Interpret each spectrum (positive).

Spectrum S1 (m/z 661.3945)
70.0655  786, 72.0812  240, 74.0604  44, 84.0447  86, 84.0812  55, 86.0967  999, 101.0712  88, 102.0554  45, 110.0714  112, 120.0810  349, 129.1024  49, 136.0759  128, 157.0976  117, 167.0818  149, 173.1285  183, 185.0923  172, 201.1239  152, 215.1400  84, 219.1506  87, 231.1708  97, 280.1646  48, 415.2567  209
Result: Ion C33H53N6O8+, likely [M+H]+ of C33H52N6O8; structure open. Class: Polypeptides. tR 3.5 min.
Fragment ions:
70.0655 C4H8N+
72.0812 C4H10N+
74.0604 C3H8NO+
84.0447 C4H6NO+
84.0812 C5H10N+
86.0967 C5H12N+
101.0712 C4H9N2O+
102.0554 C4H8NO2+
110.0714 C5H8N3+
120.0810 C8H10N+
136.0759 C8H10NO+
157.0976 C7H13N2O2+
167.0818 C8H11N2O2+
173.1285 C8H17N2O2+
185.0923 C8H13N2O3+
201.1239 C9H17N2O3+
215.1400 C10H19N2O3+
231.1708 C11H23N2O3+
Chance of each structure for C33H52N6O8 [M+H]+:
CCC(C)C(NC(=O)C(CO)NC(=O)C1CCCN1C(=O)C(Cc1ccccc1)NC(=O)C(N)C(C)C)C(=O)NC(C(=O)O)C(C)C (in silico): 0.16
CC(C)CC(NC(=O)C(CO)NC(=O)C1CCCN1C(=O)C(Cc1ccccc1)NC(=O)C(N)C(C)C)C(=O)NC(C(=O)O)C(C)C (in silico): 0.03
something else: 0.81

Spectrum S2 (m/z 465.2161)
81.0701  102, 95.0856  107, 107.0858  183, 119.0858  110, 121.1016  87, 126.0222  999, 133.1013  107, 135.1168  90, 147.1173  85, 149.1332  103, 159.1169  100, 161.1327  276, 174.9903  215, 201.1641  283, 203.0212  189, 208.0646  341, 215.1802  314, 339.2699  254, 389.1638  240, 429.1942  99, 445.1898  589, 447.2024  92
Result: Fragments with one fitting formula: 161.1327 C12H17+, 159.1169 C12H15+, 149.1332 C11H17+, 147.1173 C11H15+, 135.1168 C10H15+, 133.1013 C10H13+, 121.1016 C9H13+, 119.0858 C9H11+, 107.0858 C8H11+, 95.0856 C7H11+, 81.0701 C6H9+. No formula scored well. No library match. tR 5.4 min.

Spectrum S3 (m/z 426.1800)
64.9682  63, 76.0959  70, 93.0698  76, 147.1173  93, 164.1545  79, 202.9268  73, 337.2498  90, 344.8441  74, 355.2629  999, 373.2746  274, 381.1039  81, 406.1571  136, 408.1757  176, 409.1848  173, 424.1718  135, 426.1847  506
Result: Fragments with one fitting formula: 147.1173 C11H15+, 93.0698 C7H9+. No formula scored well. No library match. tR 5.3 min.

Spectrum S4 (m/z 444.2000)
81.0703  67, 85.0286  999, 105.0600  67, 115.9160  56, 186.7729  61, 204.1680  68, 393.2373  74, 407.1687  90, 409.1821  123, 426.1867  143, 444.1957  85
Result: Fragments with one fitting formula: 85.0286 C4H5O2+, 81.0703 C6H9+. No formula scored well. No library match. tR 5.5 min.

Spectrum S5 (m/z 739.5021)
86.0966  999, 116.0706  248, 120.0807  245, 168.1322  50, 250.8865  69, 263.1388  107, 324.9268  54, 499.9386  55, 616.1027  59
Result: Ion C42H67N4O7+, likely [M+H]+ of C42H66N4O7; structure open. Class: Carboxylic acids and derivatives. tR 7.5 min.
Fragment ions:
86.0966 C5H12N+
116.0706 C5H10NO2+
120.0807 C8H10N+
263.1388 C14H19N2O3+
Chance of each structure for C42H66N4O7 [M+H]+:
CCCCCC=CCC=CCCCCCCCC(=O)NC(C(=O)NC(C(=O)NC(Cc1ccccc1)C(=O)N1CCCC1C(=O)O)C(C)CC)C(C)O (in silico): 0.18
something else: 0.82

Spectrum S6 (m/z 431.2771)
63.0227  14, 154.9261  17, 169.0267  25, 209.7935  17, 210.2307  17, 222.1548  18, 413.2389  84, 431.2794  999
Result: Ion formula probably C24H40NaO5+. This ion alone may not settle the call. tR 5.8 min.

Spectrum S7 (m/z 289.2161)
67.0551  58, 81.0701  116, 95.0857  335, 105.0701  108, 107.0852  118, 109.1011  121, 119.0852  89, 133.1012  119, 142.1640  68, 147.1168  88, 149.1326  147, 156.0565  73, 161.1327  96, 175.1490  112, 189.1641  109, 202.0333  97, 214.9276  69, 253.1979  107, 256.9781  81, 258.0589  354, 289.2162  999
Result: The ion is C19H29O2+. tR 5.6 min.
Fragment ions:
67.0551 C5H7+
81.0701 C6H9+
95.0857 C7H11+
105.0701 C8H9+
107.0852 C8H11+
109.1011 C8H13+
119.0852 C9H11+
133.1012 C10H13+
147.1168 C11H15+
149.1326 C11H17+
161.1327 C12H17+
175.1490 C13H19+
189.1641 C14H21+
289.2162 precursor
Chance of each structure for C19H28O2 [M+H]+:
CC1CCC23OC12CCC1C3CC=C2CC(O)CCC21C: 0.08
CC1(C)CCCC2(C)C3CC=C(C=O)C(CO)=C3CCC12: 0.06
CC12CCC3C(CC=C4CC(O)CCC43C)C1CC=C2O: 0.05
something else: 0.81

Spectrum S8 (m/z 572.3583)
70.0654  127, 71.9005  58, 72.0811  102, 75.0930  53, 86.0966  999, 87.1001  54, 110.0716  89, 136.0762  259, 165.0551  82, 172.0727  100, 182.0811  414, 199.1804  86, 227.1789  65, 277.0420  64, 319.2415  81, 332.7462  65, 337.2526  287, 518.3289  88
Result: Ion formula probably C33H50NO7+. tR 4.7 min.
Fragment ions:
70.0654 C4H8N+
72.0811 C4H10N+
86.0966 C5H12N+
136.0762 C8H10NO+
165.0551 C9H9O3+
182.0811 C9H12NO3+
227.1789 C17H23+
319.2415 C24H31+
337.2526 C24H33O+
518.3289 C33H44NO4+ (loss of 3 H2O)

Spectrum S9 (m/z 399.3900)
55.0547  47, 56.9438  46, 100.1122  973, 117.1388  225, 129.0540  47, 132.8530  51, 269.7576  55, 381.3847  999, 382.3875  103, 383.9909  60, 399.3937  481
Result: Fragments with one fitting formula: 117.1388 C6H17N2+, 100.1122 C6H14N+. No formula scored well. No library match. tR 5.4 min.

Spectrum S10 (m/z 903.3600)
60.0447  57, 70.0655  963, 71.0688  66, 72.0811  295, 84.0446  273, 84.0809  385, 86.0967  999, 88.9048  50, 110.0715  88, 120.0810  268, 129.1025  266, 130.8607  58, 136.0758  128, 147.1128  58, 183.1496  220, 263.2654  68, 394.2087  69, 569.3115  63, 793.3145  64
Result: Fragments with one fitting formula: 147.1128 C6H15N2O2+, 136.0758 C8H10NO+, 120.0810 C8H10N+, 110.0715 C5H8N3+, 86.0967 C5H12N+, 84.0809 C5H10N+, 84.0446 C4H6NO+, 72.0811 C4H10N+, 70.0655 C4H8N+, 60.0447 C2H6NO+. Possible markers: 120.0810 (phenylalanine immonium), 86.0967 (leucine or isoleucine immonium), 84.0809 (lysine or pipecolate immonium). No formula scored well. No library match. tR 4.5 min.

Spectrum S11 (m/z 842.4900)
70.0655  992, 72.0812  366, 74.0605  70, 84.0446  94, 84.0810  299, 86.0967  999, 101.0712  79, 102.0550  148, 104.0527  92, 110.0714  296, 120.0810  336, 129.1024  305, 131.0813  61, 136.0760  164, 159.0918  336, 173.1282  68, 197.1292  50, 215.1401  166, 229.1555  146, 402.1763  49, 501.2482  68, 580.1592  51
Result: Fragments with one fitting formula: 159.0918 C10H11N2+, 136.0760 C8H10NO+, 131.0813 C5H11N2O2+, 120.0810 C8H10N+, 110.0714 C5H8N3+, 102.0550 C4H8NO2+, 101.0712 C4H9N2O+, 86.0967 C5H12N+, 84.0810 C5H10N+, 84.0446 C4H6NO+, 74.0605 C3H8NO+, 72.0812 C4H10N+, 70.0655 C4H8N+. Possible markers: 159.0918 (tryptophan immonium), 136.0760 (tyrosine immonium), 120.0810 (phenylalanine immonium). No formula scored well. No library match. tR 3.9 min.

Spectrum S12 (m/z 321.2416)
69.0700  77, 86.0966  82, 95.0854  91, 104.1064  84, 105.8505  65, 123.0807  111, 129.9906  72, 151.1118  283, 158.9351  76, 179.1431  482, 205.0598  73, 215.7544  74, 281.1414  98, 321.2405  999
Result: Fragments with one fitting formula: 151.1118 C10H15O+, 123.0807 C8H11O+, 95.0854 C7H11+, 86.0966 C5H12N+, 69.0700 C5H9+. Possible markers: 86.0966 (leucine or isoleucine immonium). No formula scored well. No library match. tR 6.3 min.

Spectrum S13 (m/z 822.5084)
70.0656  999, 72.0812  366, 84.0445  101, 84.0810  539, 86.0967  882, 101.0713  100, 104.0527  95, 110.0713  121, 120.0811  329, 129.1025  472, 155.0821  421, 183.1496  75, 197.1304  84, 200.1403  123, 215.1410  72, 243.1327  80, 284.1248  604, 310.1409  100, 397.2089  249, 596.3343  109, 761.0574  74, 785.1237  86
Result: Fragments with one fitting formula: 155.0821 C7H11N2O2+, 120.0811 C8H10N+, 110.0713 C5H8N3+, 101.0713 C4H9N2O+, 86.0967 C5H12N+, 84.0810 C5H10N+, 84.0445 C4H6NO+, 72.0812 C4H10N+, 70.0656 C4H8N+. Possible markers: 120.0811 (phenylalanine immonium), 86.0967 (leucine or isoleucine immonium), 84.0810 (lysine or pipecolate immonium). No formula scored well. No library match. tR 3.7 min.

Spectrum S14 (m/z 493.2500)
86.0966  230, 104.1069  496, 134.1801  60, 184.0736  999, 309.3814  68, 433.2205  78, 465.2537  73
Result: Fragments with one fitting formula: 104.1069 C5H14NO+, 86.0966 C5H12N+. Possible markers: 104.1069 (choline). No formula scored well. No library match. tR 5.6 min.

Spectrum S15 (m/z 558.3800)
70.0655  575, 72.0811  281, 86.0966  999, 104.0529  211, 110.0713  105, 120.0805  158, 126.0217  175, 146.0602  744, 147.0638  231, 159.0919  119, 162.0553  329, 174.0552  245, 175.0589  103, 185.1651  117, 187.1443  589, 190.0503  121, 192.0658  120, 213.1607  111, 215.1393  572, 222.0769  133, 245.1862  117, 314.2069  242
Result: Fragments with one fitting formula: 159.0919 C10H11N2+, 120.0805 C8H10N+, 110.0713 C5H8N3+, 86.0966 C5H12N+, 72.0811 C4H10N+, 70.0655 C4H8N+. Possible markers: 120.0805 (phenylalanine immonium), 86.0966 (leucine or isoleucine immonium), 70.0655 (proline immonium). No formula scored well. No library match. tR 3.6 min.

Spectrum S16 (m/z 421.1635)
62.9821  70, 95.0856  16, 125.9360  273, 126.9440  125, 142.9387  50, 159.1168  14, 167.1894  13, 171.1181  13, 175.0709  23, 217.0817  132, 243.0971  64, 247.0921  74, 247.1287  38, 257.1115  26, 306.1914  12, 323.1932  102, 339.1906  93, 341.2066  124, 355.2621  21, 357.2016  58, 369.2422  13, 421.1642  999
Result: Precursor loses SO3 to 341.2066. Fragments with one fitting formula: 159.1168 C12H15+, 95.0856 C7H11+. No formula scored well. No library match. tR 4.5 min.

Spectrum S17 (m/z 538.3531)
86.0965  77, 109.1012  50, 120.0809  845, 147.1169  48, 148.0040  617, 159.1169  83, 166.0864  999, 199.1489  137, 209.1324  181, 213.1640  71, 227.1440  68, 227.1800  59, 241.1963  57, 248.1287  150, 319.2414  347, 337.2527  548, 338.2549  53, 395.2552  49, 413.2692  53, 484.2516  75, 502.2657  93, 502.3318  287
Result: [M+H-H2O]+ of C33H49NO6; a weak lead is Phe-CA, CC(CCC(=O)NC(Cc1ccccc1)C(=O)O)C1CCC2C3C(O)CC4CC(O)CCC4(C)C3CC(O)C12C or something close to it. Class: Steroids and steroid derivatives. tR 5.2 min.
Fragment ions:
86.0965 C5H12N+
109.1012 C8H13+
120.0809 C8H10N+
147.1169 C11H15+
159.1169 C12H15+
166.0864 C9H12NO2+
199.1489 C15H19+
209.1324 C16H17+
213.1640 C16H21+
227.1440 C16H19O+
227.1800 C17H23+
241.1963 C18H25+
248.1287 C14H18NO3+
319.2414 C24H31+
337.2527 C24H33O+
413.2692 C26H37O4+
502.3318 C33H44NO3+ (loss of 2 H2O)
Chance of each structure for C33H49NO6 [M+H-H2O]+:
Phe-CA, CC(CCC(=O)NC(Cc1ccccc1)C(=O)O)C1CCC2C3C(O)CC4CC(O)CCC4(C)C3CC(O)C12C: 0.17
something else: 0.83

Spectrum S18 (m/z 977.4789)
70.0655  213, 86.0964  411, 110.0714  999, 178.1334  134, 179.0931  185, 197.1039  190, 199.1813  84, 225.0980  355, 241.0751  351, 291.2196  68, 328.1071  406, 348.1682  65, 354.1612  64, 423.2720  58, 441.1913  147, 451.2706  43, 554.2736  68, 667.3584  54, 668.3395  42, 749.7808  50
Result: Fragments with one fitting formula: 110.0714 C5H8N3+, 86.0964 C5H12N+, 70.0655 C4H8N+. Possible markers: 110.0714 (histidine immonium), 86.0964 (leucine or isoleucine immonium), 70.0655 (proline immonium). No formula scored well. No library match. tR 3.5 min.

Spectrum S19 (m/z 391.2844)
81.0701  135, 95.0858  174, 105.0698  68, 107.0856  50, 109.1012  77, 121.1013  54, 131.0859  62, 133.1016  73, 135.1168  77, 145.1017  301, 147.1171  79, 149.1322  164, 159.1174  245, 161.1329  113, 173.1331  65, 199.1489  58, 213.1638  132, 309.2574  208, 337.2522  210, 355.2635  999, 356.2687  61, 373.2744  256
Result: Ion C24H39O4+, likely [M+H]+ of C24H38O4; structure open. tR 5.3 min.
Fragment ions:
81.0701 C6H9+
95.0858 C7H11+
105.0698 C8H9+
107.0856 C8H11+
109.1012 C8H13+
121.1013 C9H13+
131.0859 C10H11+
133.1016 C10H13+
135.1168 C10H15+
145.1017 C11H13+
147.1171 C11H15+
149.1322 C11H17+
159.1174 C12H15+
161.1329 C12H17+
173.1331 C13H17+
199.1489 C15H19+
213.1638 C16H21+
309.2574 C23H33+ (loss of CH6O4)
337.2522 C24H33O+ (loss of 3 H2O)
355.2635 C24H35O2+ (loss of 2 H2O)
373.2744 C24H37O3+ (loss of H2O)
Chance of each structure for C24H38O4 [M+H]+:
3alpha,12beta-Dihydroxy-5beta-chol-9(11)-en-24-oic Acid, CC(CCC(=O)O)C1CCC2C3CCC4CC(O)CCC4(C)C3=CC(O)C12C: 0.15
3beta-Hydroxy-11-oxo-5beta-cholan-24-oic Acid, CC(CCC(=O)O)C1CCC2C3CCC4CC(O)CCC4(C)C3C(=O)CC12C: 0.08
3alpha,7beta-Dihydroxy-5beta-chol-22-en-24-oic Acid, CC(C=CC(=O)O)C1CCC2C3C(O)CC4CC(O)CCC4(C)C3CCC12C: 0.06
7beta-Hydroxy-12-oxo-5beta-cholan-24-oic Acid, CC(CCC(=O)O)C1CCC2C3C(O)CC4CCCCC4(C)C3CC(=O)C12C: 0.05
3beta,6beta-Dihydroxychol-4-en-24-oic Acid, CC(CCC(=O)O)C1CCC2C3CC(O)C4=CC(O)CCC4(C)C3CCC12C: 0.04
something else: 0.62

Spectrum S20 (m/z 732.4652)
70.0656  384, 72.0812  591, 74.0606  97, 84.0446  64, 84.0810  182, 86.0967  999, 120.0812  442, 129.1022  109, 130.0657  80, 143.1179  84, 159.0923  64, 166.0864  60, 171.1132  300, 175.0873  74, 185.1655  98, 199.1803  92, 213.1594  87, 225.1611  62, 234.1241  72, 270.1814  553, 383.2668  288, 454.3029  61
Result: Fragments with one fitting formula: 171.1132 C8H15N2O2+, 159.0923 C10H11N2+, 143.1179 C7H15N2O+, 130.0657 C9H8N+, 120.0812 C8H10N+, 86.0967 C5H12N+, 84.0810 C5H10N+, 84.0446 C4H6NO+, 74.0606 C3H8NO+, 72.0812 C4H10N+, 70.0656 C4H8N+. Possible markers: 120.0812 (phenylalanine immonium), 86.0967 (leucine or isoleucine immonium), 84.0810 (lysine or pipecolate immonium). No formula scored well. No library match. tR 4.1 min.

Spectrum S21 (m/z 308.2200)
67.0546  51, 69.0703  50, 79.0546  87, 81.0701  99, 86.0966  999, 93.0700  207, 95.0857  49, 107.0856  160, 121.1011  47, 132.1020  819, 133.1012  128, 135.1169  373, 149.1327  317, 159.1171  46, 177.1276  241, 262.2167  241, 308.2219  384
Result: Fragments with one fitting formula: 132.1020 C6H14NO2+, 107.0856 C8H11+, 93.0700 C7H9+, 86.0966 C5H12N+, 81.0701 C6H9+, 79.0546 C6H7+, 69.0703 C5H9+, 67.0546 C5H7+. Possible markers: 86.0966 (leucine or isoleucine immonium). No formula scored well. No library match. tR 4.1 min.

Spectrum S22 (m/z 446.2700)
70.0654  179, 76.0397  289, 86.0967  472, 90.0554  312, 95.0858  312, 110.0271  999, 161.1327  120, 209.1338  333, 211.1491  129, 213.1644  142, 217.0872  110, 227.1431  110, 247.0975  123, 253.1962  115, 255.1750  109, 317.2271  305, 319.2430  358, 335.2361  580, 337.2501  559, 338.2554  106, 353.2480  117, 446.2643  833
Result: Precursor loses C5H7NO3 to 317.2271. Fragments with one fitting formula: 161.1327 C12H17+, 95.0858 C7H11+, 90.0554 C3H8NO2+, 86.0967 C5H12N+, 76.0397 C2H6NO2+, 70.0654 C4H8N+. Possible markers: 86.0967 (leucine or isoleucine immonium), 70.0654 (proline immonium). No formula scored well. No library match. tR 4.2 min.

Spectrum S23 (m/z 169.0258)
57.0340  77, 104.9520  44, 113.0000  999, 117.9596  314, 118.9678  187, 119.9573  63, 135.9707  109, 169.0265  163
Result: Ion C4H10O5P+, likely [M+H]+ of C4H9O5P; structure open. Class: Organic phosphoric acids and derivatives. A better scan would help confirm this. tR 6.7 min.
Fragment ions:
57.0340 C3H5O+
113.0000 CH6O4P+ (loss of C3H4O)
169.0265 precursor
Chance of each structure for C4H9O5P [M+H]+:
methyl oxiran-2-ylmethyl hydrogen phosphate, COP(=O)(O)OCC1CO1: 0.12
COP1(=O)OCC(O)CO1: 0.03
something else: 0.85

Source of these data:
Organism: Mus musculus
Mass spectrometer: Q Exactive
Preparation in this study: Tissue extracted with methanol-water (1:1), sulfadimethoxine internal standard; reverse phase C18 LC-MS/MS on Q Exactive, positive electrospray.
Material: ileum
Method: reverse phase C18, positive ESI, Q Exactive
Extract: methanol-water (1:1)
Study: ABX 3D Mouse Plates 1-16
